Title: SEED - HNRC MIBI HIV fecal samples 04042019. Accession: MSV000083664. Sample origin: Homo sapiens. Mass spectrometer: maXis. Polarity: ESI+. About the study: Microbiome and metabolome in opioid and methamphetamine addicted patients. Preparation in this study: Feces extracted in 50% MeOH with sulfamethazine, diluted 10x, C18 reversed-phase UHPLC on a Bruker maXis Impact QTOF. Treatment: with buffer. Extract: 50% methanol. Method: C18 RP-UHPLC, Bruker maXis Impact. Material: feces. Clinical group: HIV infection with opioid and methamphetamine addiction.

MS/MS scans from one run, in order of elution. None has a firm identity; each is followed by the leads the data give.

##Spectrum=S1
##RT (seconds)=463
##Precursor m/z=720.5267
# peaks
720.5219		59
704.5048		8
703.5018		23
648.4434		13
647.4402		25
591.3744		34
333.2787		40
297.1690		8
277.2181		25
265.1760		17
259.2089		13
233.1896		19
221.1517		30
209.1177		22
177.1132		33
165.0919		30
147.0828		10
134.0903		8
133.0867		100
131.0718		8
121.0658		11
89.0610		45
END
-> Mass differences fit NH3 to 703.5018. By mass alone: 131.0718 C6H11O3+, 121.0658 C8H9O+. Formula: undetermined. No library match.

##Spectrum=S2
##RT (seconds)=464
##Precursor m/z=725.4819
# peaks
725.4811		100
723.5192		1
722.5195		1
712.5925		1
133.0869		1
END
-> The ion is C38H70NaO11+. This ion alone may not settle the call.

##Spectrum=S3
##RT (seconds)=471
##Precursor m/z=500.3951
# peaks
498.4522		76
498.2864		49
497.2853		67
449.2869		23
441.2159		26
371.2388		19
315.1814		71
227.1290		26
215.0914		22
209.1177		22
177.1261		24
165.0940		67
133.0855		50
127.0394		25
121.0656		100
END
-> The ion is C28H54NO6+. A better scan would help confirm this.

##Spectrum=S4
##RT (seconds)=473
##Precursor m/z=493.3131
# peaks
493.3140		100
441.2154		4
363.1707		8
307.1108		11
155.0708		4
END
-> Tentative composition C26H46NaO7+. This ion alone may not settle the call.

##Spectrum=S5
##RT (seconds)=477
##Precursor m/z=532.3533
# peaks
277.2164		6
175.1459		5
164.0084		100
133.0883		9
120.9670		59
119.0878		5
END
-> [M+Na]+ of C29H52NO4P, probably CC(C)CCCC(C)C1CCC2C3CC=C4CC(OP(=O)(O)OCCN)CCC4(C)C3CCC12C. Likely class: Steroids and steroid derivatives. Confidence 0.83.
Candidates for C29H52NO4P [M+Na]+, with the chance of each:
  CC(C)CCCC(C)C1CCC2C3CC=C4CC(OP(=O)(O)OCCN)CCC4(C)C3CCC12C: 83%
  not listed: 17%

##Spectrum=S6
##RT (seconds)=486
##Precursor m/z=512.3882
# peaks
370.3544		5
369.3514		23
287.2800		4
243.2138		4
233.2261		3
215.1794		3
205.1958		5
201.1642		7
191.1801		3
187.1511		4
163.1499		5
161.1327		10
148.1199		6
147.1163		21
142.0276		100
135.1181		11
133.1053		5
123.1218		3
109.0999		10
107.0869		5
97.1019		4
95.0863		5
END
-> Ion C29H55NO4P+, likely [M+H]+ of C29H54NO4P; structure open. Likely class: Steroids and steroid derivatives. Confidence 0.78.
Candidates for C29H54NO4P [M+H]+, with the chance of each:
  CC(C)CCCC(C)C1CCC2C3CCC4CC(OP(=O)(O)OCCN)CCC4(C)C3CCC12C (in silico): 16%
  not listed: 84%

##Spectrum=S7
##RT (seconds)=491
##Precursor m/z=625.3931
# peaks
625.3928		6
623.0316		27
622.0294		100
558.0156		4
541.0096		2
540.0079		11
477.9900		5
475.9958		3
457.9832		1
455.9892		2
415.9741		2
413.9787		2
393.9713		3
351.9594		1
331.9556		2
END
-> Tentative composition C32H58NaO10+. This ion alone may not settle the call. Some main peaks are unassigned, so the spectrum may be mixed.

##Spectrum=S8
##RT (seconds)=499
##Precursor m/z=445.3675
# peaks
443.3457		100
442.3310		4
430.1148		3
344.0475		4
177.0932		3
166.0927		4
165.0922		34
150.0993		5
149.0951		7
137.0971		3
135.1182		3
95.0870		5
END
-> Tentative composition C29H49O3+. This ion alone may not settle the call. Some main peaks are unassigned, so the spectrum may be mixed.

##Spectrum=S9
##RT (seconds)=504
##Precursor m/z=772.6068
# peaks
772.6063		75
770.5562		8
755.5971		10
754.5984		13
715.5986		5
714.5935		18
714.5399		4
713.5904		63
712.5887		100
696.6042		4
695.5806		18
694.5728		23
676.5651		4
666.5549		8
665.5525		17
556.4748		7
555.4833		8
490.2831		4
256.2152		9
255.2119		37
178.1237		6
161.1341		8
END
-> Mass differences fit H2O to 754.5984, C2H4O2 to 712.5887. By mass alone: 161.1341 C12H17+. Formula: undetermined. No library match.

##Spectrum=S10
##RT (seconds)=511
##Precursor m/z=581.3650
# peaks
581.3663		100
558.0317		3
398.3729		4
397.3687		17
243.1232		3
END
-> Tentative composition C30H54NaO9+. This ion alone may not settle the call. Confidence 0.51.

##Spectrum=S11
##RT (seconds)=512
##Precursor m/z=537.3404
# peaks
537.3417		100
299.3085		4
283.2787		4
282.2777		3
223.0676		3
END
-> Tentative composition C28H50NaO8+. This ion alone may not settle the call.

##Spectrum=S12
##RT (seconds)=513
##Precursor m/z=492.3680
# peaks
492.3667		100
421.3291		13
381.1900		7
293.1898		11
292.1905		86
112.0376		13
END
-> Ion C27H51NNaO5+, likely [M+Na]+ of C27H51NO5; structure open. Likely class: Carboxylic acids and derivatives. A better scan would help confirm this. Confidence 0.73.

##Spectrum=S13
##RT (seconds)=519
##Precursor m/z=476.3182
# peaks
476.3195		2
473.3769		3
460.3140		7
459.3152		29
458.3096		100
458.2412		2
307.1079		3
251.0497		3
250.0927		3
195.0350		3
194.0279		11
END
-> Mass differences fit H2O to 458.3096. Tentative composition C28H46NO3S+. Confidence 0.53.

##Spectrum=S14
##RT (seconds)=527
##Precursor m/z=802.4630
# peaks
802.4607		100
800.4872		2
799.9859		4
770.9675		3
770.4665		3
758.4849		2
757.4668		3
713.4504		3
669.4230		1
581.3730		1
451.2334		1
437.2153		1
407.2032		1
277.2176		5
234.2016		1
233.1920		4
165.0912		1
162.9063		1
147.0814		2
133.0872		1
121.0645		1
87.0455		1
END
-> Formula: undetermined. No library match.

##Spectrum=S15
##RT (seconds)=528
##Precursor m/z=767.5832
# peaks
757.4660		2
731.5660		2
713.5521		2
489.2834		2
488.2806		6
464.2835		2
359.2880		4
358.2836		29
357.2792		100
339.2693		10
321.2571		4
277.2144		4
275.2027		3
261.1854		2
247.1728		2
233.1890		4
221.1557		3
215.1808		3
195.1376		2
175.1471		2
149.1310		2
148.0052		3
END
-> [M+H]+ of C48H78O7; a weak lead is CC(CCC(=O)OC1CCC2(C)C(CCC3C2CC(O)C2(C)C(C(C)CCC(=O)O)CCC32)C1)C1CCC2C3CCC4CC(O)CCC4(C)C3CC(O)C12C or something close to it. Likely class: Steroids and steroid derivatives. Confidence 0.52.
Candidates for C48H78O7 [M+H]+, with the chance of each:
  CC(CCC(=O)OC1CCC2(C)C(C1)CC(O)C1C2CCC2(C)C(C(C)CCC(=O)O)CCC12)C1CCC2C3C(O)CC4CC(O)CCC4(C)C3CCC12C: 12%
  CC(CCC(=O)OC1CCC2(C)C(CCC3C2CC(O)C2(C)C(C(C)CCC(=O)O)CCC32)C1)C1CCC2C3CCC4CC(O)CCC4(C)C3CC(O)C12C: 8%
  CC(CCC(=O)O)C1CCC2C3C(O)CC4CC(OC(=O)CCC(C)C5CCC6C7CCC8CC(O)CCC8(C)C7CC(O)C56C)CCC4(C)C3CCC12C: 3%
  CC(CCC(=O)OC1CCC2(C)C(C1)CC(O)C1C2CCC2(C)C(C(C)CCC(=O)O)CCC12)C1CCC2C3CC(O)C4CC(O)CCC4(C)C3CCC12C: 3%
  CC(CCC(=O)OC1CC2CC(O)CCC2(C)C2CCC3(C)C(C(C)CCC(=O)O)CCC3C12)C1CCC2C3C(O)CC4CC(O)CCC4(C)C3CCC12C: 3%
  not listed: 71%

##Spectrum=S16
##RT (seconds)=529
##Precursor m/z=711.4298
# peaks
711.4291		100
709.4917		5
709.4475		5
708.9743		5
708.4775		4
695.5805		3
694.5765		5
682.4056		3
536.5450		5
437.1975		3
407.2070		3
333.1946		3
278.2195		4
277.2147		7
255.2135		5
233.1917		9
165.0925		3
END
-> Tentative composition C36H64NaO12+. This ion alone may not settle the call.

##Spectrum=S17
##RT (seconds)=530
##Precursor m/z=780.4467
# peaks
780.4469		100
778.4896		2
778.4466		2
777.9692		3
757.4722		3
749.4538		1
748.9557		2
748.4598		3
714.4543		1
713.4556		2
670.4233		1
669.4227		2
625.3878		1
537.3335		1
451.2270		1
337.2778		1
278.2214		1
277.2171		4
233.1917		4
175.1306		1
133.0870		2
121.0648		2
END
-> Formula: undetermined. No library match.

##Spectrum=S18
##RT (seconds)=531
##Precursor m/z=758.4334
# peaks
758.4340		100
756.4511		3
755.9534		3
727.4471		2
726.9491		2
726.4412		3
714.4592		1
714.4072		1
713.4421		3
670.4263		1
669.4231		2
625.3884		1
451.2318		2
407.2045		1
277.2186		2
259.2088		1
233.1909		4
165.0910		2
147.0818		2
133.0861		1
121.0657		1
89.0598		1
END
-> By mass alone: 121.0657 C8H9O+, 89.0598 C4H9O2+. Formula: undetermined. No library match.

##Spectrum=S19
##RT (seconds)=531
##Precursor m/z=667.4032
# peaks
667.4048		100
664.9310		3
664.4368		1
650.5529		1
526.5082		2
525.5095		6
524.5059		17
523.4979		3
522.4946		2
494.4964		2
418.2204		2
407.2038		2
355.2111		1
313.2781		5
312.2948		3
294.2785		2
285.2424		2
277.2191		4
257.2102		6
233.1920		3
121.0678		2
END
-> Tentative composition C34H60NaO11+. This ion alone may not settle the call.

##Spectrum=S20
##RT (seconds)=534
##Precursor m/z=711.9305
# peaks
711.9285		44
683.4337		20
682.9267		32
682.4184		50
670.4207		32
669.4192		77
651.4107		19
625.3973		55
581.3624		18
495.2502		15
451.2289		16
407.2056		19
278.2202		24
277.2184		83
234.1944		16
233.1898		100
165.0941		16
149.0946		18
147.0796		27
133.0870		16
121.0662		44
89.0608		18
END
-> By mass alone: 121.0662 C8H9O+, 89.0608 C4H9O2+. Formula: undetermined. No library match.

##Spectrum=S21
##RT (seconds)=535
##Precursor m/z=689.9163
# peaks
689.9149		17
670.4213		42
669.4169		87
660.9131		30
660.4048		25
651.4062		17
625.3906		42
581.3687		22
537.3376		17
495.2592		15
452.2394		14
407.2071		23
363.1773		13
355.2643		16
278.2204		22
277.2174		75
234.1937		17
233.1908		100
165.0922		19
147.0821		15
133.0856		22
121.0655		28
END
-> By mass alone: 121.0655 C8H9O+. Formula: undetermined. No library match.

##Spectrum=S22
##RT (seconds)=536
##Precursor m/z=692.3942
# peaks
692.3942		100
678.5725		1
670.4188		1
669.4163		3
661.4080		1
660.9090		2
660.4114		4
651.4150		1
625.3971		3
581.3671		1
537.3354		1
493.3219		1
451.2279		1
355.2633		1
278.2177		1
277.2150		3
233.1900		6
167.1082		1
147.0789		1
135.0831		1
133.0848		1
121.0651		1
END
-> By mass alone: 167.1082 C10H15O2+. Formula: undetermined. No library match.
